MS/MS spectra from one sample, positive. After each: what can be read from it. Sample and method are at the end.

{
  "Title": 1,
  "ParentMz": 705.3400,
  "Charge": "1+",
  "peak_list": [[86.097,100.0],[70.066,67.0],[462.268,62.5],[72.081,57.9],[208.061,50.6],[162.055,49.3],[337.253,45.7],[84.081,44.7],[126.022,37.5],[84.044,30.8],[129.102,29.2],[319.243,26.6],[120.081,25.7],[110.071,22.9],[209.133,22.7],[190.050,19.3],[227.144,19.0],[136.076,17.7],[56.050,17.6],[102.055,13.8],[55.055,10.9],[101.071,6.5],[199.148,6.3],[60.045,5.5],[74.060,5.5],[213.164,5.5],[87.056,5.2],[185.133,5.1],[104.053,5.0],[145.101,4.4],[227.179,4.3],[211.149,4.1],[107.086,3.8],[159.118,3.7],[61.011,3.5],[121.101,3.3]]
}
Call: Small ions: 86.097 C5H12N+, 84.081 C5H10N+, 84.044 C4H6NO+, 72.081 C4H10N+, 70.066 C4H8N+. No formula scored well. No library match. RT 285 s.

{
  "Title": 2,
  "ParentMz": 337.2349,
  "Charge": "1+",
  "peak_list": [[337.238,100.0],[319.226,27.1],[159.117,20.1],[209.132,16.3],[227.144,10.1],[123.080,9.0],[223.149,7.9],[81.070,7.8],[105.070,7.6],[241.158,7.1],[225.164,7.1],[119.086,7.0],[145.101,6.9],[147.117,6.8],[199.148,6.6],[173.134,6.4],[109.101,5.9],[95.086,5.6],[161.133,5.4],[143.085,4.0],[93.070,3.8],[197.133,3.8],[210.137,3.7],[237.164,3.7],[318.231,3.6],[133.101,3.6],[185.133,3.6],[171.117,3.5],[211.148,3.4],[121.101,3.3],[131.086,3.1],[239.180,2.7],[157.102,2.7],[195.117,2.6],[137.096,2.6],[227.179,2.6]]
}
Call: Small ions: 123.080 C8H11O+, 119.086 C9H11+, 109.101 C8H13+, 105.070 C8H9+, 81.070 C6H9+. No formula scored well. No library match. RT 288 s.

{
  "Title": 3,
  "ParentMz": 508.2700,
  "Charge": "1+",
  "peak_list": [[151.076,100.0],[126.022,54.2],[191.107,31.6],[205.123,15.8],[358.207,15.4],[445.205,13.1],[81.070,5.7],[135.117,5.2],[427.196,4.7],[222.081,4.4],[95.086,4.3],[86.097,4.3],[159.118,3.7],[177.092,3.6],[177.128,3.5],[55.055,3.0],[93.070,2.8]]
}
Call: Small ions: 135.117 C10H15+, 81.070 C6H9+. No formula scored well. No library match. RT 289 s.

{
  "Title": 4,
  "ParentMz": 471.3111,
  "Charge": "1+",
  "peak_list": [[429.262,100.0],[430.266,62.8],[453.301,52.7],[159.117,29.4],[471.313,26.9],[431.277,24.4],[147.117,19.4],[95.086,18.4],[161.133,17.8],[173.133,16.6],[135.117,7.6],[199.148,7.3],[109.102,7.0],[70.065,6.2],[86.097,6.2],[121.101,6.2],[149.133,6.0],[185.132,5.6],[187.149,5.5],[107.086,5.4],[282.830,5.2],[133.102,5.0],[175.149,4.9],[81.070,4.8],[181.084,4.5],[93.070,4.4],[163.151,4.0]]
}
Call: Neutral losses: H2O to 453.301. Ion formula probably C29H43O5+. A better scan would help confirm this. RT 289 s.

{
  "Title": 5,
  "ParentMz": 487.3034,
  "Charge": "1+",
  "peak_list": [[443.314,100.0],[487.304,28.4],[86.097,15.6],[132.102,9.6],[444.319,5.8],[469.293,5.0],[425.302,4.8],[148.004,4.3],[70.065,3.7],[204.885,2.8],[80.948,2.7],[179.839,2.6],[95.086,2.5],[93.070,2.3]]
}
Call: Neutral losses: CO2 to 443.314. Small ions: 132.102 C6H14NO2+, 86.097 C5H12N+. No formula scored well. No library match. RT 290 s.

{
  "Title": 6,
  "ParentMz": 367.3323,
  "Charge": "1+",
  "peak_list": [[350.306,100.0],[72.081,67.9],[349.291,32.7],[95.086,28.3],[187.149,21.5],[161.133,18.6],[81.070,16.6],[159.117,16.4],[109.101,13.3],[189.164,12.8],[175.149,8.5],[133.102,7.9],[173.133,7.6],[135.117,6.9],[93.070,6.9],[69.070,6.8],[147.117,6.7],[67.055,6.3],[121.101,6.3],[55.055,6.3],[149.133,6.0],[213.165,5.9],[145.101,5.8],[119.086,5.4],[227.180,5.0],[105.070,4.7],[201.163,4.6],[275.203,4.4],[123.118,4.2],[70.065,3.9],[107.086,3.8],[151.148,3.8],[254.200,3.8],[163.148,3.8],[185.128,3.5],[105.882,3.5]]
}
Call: Neutral losses: NH3 to 350.306. Small ions: 161.133 C12H17+, 159.117 C12H15+, 95.086 C7H11+, 81.070 C6H9+, 72.081 C4H10N+. No formula scored well. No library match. RT 290 s.

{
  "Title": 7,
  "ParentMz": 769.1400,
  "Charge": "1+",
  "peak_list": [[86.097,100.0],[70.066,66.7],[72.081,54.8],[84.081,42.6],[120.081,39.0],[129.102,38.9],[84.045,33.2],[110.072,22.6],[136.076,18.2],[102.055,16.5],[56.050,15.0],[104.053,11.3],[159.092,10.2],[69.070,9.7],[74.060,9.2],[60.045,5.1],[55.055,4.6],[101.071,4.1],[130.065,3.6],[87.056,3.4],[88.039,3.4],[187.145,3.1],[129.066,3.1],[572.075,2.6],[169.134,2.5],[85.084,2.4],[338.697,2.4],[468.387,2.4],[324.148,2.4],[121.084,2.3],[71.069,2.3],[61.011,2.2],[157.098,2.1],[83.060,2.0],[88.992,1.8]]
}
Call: Small ions: 120.081 C8H10N+, 86.097 C5H12N+, 84.081 C5H10N+, 72.081 C4H10N+, 70.066 C4H8N+. No formula scored well. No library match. RT 290 s.

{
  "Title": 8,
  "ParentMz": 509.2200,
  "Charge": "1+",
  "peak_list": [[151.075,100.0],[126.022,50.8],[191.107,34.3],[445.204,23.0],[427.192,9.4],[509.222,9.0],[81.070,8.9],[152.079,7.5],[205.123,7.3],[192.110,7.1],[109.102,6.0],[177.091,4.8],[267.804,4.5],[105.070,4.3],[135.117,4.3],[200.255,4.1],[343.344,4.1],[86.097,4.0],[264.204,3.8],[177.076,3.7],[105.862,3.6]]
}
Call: Neutral losses: CH2O2 + H2O to 445.204. Small ions: 109.102 C8H13+, 81.070 C6H9+. No formula scored well. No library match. RT 291 s.

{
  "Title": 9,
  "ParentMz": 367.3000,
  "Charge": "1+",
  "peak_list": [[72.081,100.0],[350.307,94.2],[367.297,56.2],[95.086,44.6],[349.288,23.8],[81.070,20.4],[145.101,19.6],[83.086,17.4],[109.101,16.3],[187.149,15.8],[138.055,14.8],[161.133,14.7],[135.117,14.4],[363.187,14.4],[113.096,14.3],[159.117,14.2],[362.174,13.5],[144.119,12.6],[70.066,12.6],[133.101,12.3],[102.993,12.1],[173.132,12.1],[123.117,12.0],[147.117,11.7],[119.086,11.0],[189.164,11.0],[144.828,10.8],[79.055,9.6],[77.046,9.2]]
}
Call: Small ions: 145.101 C11H13+, 95.086 C7H11+, 83.086 C6H11+, 81.070 C6H9+, 72.081 C4H10N+. No formula scored well. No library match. RT 291 s.

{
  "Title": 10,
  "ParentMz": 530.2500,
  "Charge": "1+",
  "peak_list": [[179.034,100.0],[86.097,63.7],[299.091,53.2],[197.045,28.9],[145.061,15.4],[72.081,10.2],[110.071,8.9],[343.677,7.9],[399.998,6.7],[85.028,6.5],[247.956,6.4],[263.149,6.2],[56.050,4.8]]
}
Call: Small ions: 145.061 C5H9N2O3+, 110.071 C5H8N3+, 86.097 C5H12N+, 85.028 C4H5O2+, 72.081 C4H10N+. Ranked ion formulas (unconfirmed): C27H36N3O8+ (score 0.41, explains 86%). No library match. RT 292 s.

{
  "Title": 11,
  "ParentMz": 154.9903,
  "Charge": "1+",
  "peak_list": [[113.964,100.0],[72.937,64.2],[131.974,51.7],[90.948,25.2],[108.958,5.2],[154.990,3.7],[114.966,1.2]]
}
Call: Reads as inorganic or metal-containing ion. RT 292 s.

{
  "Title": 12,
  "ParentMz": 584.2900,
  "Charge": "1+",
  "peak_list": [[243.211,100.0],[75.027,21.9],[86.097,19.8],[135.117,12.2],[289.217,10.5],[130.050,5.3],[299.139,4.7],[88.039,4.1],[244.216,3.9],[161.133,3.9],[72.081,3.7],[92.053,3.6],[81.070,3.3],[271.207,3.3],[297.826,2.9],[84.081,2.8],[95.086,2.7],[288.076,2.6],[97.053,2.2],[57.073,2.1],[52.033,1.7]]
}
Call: Small ions: 135.117 C10H15+, 130.050 C5H8NO3+, 86.097 C5H12N+. No formula scored well. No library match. RT 292 s.

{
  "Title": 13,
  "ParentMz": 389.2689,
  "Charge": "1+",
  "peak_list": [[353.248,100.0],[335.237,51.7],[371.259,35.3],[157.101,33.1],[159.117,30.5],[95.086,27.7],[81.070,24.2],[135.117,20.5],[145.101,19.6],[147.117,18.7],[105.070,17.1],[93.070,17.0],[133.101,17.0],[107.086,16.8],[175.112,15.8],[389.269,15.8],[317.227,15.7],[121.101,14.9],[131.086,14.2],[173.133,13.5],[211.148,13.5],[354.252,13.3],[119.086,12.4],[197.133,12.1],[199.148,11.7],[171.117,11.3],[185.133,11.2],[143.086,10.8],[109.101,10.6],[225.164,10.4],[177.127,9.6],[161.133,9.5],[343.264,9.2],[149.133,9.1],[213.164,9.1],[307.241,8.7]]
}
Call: Neutral losses: H2O to 371.259, 2 H2O to 353.248, 3 H2O to 335.237. [M+H-2H2O]+ of C24H40O6; probably CC(CCC(=O)O)C1CCC2C3C(O)C(O)C4CC(O)CCC4(C)C3CC(O)C12C or a near isomer. RT 292 s.
Chance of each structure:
- 3beta,7alpha,12alpha-Trihydroxychol-5-en-24-oic Acid, CC(CCC(=O)O)C1CCC2C3C(O)C=C4CC(O)CCC4(C)C3CC(O)C12C as [M+H-H2O]+ 0.11
- CC(CCC(=O)O)C1CCC2C3C(O)C(O)C4CC(O)CCC4(C)C3CC(O)C12C as [M+H-2H2O]+ 0.05
- CC(CCC(=O)O)C1CCC2C3C(=O)C(O)C4CC(O)CCC4(C)C3CCC12C as [M+H-H2O]+ 0.04
- other 0.80

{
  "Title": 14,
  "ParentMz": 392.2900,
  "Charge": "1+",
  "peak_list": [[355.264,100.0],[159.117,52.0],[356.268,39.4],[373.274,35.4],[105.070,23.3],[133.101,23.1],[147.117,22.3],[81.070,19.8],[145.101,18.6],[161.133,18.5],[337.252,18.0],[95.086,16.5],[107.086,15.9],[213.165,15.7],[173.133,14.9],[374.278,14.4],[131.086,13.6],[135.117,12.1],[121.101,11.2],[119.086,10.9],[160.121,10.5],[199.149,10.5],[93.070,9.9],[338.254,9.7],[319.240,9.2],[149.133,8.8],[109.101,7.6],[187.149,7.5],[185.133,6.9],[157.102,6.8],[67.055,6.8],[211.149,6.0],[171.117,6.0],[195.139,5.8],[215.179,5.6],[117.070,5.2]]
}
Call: Small ions: 159.117 C12H15+, 147.117 C11H15+, 133.101 C10H13+, 105.070 C8H9+, 81.070 C6H9+. No formula scored well. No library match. RT 292 s.

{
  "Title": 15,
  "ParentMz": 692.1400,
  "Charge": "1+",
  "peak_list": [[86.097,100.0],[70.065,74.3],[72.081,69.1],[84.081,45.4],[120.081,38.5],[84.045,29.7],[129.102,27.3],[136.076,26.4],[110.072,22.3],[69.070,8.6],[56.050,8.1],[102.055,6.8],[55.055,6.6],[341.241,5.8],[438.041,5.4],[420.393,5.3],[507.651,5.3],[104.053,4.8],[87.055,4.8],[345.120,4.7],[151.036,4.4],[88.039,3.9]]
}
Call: Small ions: 120.081 C8H10N+, 86.097 C5H12N+, 84.081 C5H10N+, 72.081 C4H10N+, 70.065 C4H8N+. No formula scored well. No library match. RT 293 s.

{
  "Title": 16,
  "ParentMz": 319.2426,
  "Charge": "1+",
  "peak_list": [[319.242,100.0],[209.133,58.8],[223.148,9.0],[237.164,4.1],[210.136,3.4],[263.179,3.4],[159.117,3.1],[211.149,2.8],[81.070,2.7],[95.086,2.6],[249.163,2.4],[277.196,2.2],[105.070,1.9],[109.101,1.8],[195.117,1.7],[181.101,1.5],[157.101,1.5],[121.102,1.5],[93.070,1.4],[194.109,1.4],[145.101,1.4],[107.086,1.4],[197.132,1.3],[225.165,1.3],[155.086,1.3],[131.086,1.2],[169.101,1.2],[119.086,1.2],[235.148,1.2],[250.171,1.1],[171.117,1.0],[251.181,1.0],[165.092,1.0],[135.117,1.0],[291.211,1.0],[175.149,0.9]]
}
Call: Ion formula probably C24H31+. A better scan would help confirm this. RT 293 s.

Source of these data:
Organism: Mus musculus
Instrument: Q Exactive
Method: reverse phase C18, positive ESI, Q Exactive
Material: jejunum
Extract: methanol-water (1:1)
Data set: ABX 3D Mouse Plates 1-16
MassIVE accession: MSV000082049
